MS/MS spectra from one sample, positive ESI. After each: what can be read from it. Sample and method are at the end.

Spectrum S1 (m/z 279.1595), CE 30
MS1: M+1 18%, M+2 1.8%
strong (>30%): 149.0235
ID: [M+H]+ of C16H22O4; a weak lead is Dibutyl phthalate, CCCCOC(=O)c1ccccc1C(=O)OCCCC or something close to it. Likely class: Benzene and substituted derivatives. Eluted at 729 s.
Structure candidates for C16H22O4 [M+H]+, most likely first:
  Dibutyl phthalate, CCCCOC(=O)c1ccccc1C(=O)OCCCC, p=0.48
  Diisobutyl phthalate, CC(C)COC(=O)c1ccccc1C(=O)OCC(C)C, p=0.07
  Octyl hydrogen phthalate, CCCCCCCCOC(=O)c1ccccc1C(=O)O, p=0.05
  not listed, p=0.40
Peaks:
  m/z 149.0235 C8H5O3+

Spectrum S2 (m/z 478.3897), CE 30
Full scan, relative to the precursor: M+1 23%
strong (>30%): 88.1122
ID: Tentative composition C29H52NO4+. Likely class: Steroids and steroid derivatives. A better scan would help confirm this. Eluted at 730 s.
Peaks:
  m/z 88.1122 C5H14N+

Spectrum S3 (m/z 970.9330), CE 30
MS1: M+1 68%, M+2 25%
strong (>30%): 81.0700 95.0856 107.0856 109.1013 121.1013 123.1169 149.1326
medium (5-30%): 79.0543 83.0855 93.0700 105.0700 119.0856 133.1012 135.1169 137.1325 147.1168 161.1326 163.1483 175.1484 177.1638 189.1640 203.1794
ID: Low-mass fragments fit 163.1483 C12H19+, 161.1326 C12H17+, 149.1326 C11H17+, 147.1168 C11H15+, 137.1325 C10H17+, 135.1169 C10H15+, 133.1012 C10H13+, 123.1169 C9H15+, 121.1013 C9H13+, 119.0856 C9H11+, 109.1013 C8H13+, 107.0856 C8H11+, 105.0700 C8H9+, 95.0856 C7H11+, 93.0700 C7H9+, 83.0855 C6H11+, 81.0700 C6H9+, 79.0543 C6H7+. Eluted at 730 s.

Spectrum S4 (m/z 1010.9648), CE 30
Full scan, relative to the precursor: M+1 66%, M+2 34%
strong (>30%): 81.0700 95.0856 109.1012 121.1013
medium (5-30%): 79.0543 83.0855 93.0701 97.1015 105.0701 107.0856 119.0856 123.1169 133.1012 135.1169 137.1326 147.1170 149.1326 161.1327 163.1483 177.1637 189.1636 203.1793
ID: Low-mass fragments fit 163.1483 C12H19+, 161.1327 C12H17+, 149.1326 C11H17+, 147.1170 C11H15+, 137.1326 C10H17+, 135.1169 C10H15+, 133.1012 C10H13+, 123.1169 C9H15+, 121.1013 C9H13+, 119.0856 C9H11+, 109.1012 C8H13+, 107.0856 C8H11+, 105.0701 C8H9+, 97.1015 C7H13+, 95.0856 C7H11+, 93.0701 C7H9+, 83.0855 C6H11+, 81.0700 C6H9+, 79.0543 C6H7+. Eluted at 730 s.

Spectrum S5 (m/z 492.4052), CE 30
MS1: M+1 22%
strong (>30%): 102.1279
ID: Tentative composition C30H54NO4+. A better scan would help confirm this. Eluted at 731 s.
Peaks:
  m/z 102.1279 C6H16N+

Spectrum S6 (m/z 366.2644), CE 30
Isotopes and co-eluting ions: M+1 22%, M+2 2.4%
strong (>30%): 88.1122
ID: Composition C21H36NO4+; not identified further. A better scan would help confirm this. Eluted at 731 s.
Peaks:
  m/z 88.1122 C5H14N+

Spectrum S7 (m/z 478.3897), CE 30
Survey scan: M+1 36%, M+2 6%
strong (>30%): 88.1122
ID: Tentative composition C29H52NO4+. Likely class: Steroids and steroid derivatives. A better scan would help confirm this. Eluted at 732 s.
Peaks:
  m/z 88.1122 C5H14N+

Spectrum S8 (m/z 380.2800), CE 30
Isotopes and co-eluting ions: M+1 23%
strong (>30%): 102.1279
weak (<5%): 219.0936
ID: Composition C22H38NO4+; not identified further. Eluted at 733 s.
Peaks:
  m/z 102.1279 C6H16N+

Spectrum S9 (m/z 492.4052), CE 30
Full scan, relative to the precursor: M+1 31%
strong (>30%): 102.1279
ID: Tentative composition C30H54NO4+. Eluted at 733 s.
Peaks:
  m/z 102.1279 C6H16N+

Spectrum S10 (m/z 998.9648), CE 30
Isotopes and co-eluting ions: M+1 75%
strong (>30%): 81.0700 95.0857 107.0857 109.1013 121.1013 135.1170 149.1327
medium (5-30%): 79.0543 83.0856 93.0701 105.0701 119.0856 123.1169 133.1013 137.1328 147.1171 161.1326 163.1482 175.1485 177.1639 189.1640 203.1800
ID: Low-mass fragments fit 163.1482 C12H19+, 161.1326 C12H17+, 149.1327 C11H17+, 147.1171 C11H15+, 137.1328 C10H17+, 135.1170 C10H15+, 133.1013 C10H13+, 123.1169 C9H15+, 121.1013 C9H13+, 119.0856 C9H11+, 109.1013 C8H13+, 107.0857 C8H11+, 105.0701 C8H9+, 95.0857 C7H11+, 93.0701 C7H9+, 83.0856 C6H11+, 81.0700 C6H9+, 79.0543 C6H7+. Eluted at 734 s.

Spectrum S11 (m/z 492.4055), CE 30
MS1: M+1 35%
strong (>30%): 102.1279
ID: Tentative composition C30H54NO4+. A better scan would help confirm this. Eluted at 737 s.
Peaks:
  m/z 102.1279 C6H16N+

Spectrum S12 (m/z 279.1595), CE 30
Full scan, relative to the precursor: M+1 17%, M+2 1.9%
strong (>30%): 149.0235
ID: [M+H]+ of C16H22O4; a weak lead is Dibutyl phthalate, CCCCOC(=O)c1ccccc1C(=O)OCCCC or something close to it. Eluted at 737 s.
Structure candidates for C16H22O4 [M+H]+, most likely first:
  Dibutyl phthalate, CCCCOC(=O)c1ccccc1C(=O)OCCCC, p=0.47
  Diisobutyl phthalate, CC(C)COC(=O)c1ccccc1C(=O)OCC(C)C, p=0.07
  Octyl hydrogen phthalate, CCCCCCCCOC(=O)c1ccccc1C(=O)O, p=0.05
  not listed, p=0.41
Peaks:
  m/z 149.0235 C8H5O3+

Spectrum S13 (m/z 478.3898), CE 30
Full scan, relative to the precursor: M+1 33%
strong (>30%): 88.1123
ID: Composition C29H52NO4+; not identified further. Likely class: Steroids and steroid derivatives. A better scan would help confirm this. Eluted at 738 s.
Peaks:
  m/z 88.1123 C5H14N+

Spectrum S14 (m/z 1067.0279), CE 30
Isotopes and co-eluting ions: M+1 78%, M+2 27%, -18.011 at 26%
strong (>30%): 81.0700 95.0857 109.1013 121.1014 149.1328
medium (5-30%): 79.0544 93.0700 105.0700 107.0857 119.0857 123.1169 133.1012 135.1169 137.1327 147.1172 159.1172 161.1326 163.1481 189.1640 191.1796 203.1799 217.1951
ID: Low-mass fragments fit 163.1481 C12H19+, 161.1326 C12H17+, 159.1172 C12H15+, 149.1328 C11H17+, 147.1172 C11H15+, 137.1327 C10H17+, 135.1169 C10H15+, 133.1012 C10H13+, 123.1169 C9H15+, 121.1014 C9H13+, 119.0857 C9H11+, 109.1013 C8H13+, 107.0857 C8H11+, 105.0700 C8H9+, 95.0857 C7H11+, 93.0700 C7H9+, 81.0700 C6H9+, 79.0544 C6H7+. Eluted at 738 s.

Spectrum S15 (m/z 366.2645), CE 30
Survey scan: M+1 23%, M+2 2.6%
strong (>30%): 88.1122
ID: Composition C21H36NO4+; not identified further. A better scan would help confirm this. Eluted at 738 s.
Peaks:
  m/z 88.1122 C5H14N+

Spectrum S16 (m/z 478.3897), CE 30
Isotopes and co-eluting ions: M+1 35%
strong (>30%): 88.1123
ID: Tentative composition C29H52NO4+. Eluted at 740 s.
Peaks:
  m/z 88.1123 C5H14N+

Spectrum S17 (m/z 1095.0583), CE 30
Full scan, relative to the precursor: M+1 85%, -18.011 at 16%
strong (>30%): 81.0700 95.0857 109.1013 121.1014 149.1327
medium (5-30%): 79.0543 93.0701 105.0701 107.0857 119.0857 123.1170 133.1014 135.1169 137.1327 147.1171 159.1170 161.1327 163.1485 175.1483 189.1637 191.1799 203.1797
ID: Low-mass fragments fit 163.1485 C12H19+, 161.1327 C12H17+, 159.1170 C12H15+, 149.1327 C11H17+, 147.1171 C11H15+, 137.1327 C10H17+, 135.1169 C10H15+, 133.1014 C10H13+, 123.1170 C9H15+, 121.1014 C9H13+, 119.0857 C9H11+, 109.1013 C8H13+, 107.0857 C8H11+, 105.0701 C8H9+, 95.0857 C7H11+, 93.0701 C7H9+, 81.0700 C6H9+, 79.0543 C6H7+. Eluted at 740 s.

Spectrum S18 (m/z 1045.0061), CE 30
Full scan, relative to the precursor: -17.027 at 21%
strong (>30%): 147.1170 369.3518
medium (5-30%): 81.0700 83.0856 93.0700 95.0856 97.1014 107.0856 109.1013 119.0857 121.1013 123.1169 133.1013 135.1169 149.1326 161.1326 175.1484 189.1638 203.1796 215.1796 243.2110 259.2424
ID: Low-mass fragments fit 161.1326 C12H17+, 149.1326 C11H17+, 147.1170 C11H15+, 135.1169 C10H15+, 133.1013 C10H13+, 123.1169 C9H15+, 121.1013 C9H13+, 119.0857 C9H11+, 109.1013 C8H13+, 107.0856 C8H11+, 97.1014 C7H13+, 95.0856 C7H11+, 93.0700 C7H9+, 83.0856 C6H11+, 81.0700 C6H9+. Eluted at 741 s.

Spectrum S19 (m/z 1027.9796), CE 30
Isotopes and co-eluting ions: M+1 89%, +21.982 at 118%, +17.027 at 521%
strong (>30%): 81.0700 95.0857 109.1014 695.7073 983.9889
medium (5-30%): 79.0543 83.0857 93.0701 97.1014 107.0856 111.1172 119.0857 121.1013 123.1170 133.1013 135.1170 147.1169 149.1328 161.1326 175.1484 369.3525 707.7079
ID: Losses from the precursor: CO2 to 983.9889. Low-mass fragments fit 161.1326 C12H17+, 149.1328 C11H17+, 147.1169 C11H15+, 135.1170 C10H15+, 133.1013 C10H13+, 123.1170 C9H15+, 121.1013 C9H13+, 119.0857 C9H11+, 111.1172 C8H15+, 109.1014 C8H13+, 107.0856 C8H11+, 97.1014 C7H13+, 95.0857 C7H11+, 93.0701 C7H9+, 83.0857 C6H11+, 81.0700 C6H9+, 79.0543 C6H7+. Eluted at 742 s.

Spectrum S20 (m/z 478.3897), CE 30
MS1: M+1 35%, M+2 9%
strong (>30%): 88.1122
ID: Tentative composition C29H52NO4+. A better scan would help confirm this. Eluted at 743 s.
Peaks:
  m/z 88.1122 C5H14N+

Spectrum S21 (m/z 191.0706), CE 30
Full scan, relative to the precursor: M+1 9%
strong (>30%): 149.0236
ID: Composition C11H11O3+; not identified further. Eluted at 743 s.
Structure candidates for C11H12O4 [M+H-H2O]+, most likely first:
  2-propoxycarbonylbenzoic acid, CCCOC(=O)c1ccccc1C(=O)O, p=0.30
  not listed, p=0.70
Peaks:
  m/z 149.0236 C8H5O3+ (C3H6 lost)

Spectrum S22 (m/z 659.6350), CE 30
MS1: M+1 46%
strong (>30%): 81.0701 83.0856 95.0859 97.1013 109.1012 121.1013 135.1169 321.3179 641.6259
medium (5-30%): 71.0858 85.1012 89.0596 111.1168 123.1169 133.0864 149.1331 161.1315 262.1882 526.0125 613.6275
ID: A weak lead: FA 44:3;O, C44H82O3, [M+H]+. Eluted at 743 s.
Peaks:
  m/z 641.6259 C44H81O2+ (H2O lost)
  m/z 613.6275 C43H81O+ (CH2O2 lost)
  m/z 149.1331 C11H17+
  m/z 135.1169 C10H15+
  m/z 123.1169 C9H15+
  m/z 121.1013 C9H13+
  m/z 111.1168 C8H15+
  m/z 109.1012 C8H13+
  m/z 97.1013 C7H13+
  m/z 95.0859 C7H11+
  m/z 85.1012 C6H13+
  m/z 83.0856 C6H11+
  m/z 81.0701 C6H9+
  m/z 71.0858 C5H11+

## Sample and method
Organism or sample type: Arabidopsis thaliana
Instrument: Thermo Q Exactive HF hybrid Orbitrap
Run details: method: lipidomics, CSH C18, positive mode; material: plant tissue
Data set: Arabidopsis Nit1 knockout metabolomics
Repository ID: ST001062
